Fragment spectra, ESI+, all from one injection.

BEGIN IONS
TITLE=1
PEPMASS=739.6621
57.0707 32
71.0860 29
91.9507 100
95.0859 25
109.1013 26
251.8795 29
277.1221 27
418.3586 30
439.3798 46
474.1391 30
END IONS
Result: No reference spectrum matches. Formula: undetermined. By mass alone: 109.1013 C8H13+, 71.0860 C5H11+, 57.0707 C4H9+. Eluted at 19.7 min. Energy setting: 27.5.

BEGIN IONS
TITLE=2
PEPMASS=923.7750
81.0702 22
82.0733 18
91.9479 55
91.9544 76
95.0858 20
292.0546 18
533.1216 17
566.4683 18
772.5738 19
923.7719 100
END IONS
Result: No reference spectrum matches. Formula: undetermined. By mass alone: 95.0858 C7H11+, 81.0702 C6H9+. Eluted at 19.7 min. Energy setting: 27.5.

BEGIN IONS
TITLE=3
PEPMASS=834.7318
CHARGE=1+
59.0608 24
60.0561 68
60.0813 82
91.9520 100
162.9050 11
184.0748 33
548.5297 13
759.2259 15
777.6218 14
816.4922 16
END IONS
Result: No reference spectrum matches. Formula: undetermined. By mass alone: 60.0813 C3H10N+, 59.0608 C2H7N2+. Eluted at 19.6 min. Energy setting: 27.5.

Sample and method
Species: Mus musculus
Acquired on: Thermo Q Exactive Orbitrap
Study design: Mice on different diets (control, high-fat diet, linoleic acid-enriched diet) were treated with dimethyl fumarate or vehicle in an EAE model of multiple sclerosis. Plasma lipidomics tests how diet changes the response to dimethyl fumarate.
Medium: linoleic acid-enriched diet
Material: blood plasma
Treatment: vehicle
Run details: diet: LA
Project: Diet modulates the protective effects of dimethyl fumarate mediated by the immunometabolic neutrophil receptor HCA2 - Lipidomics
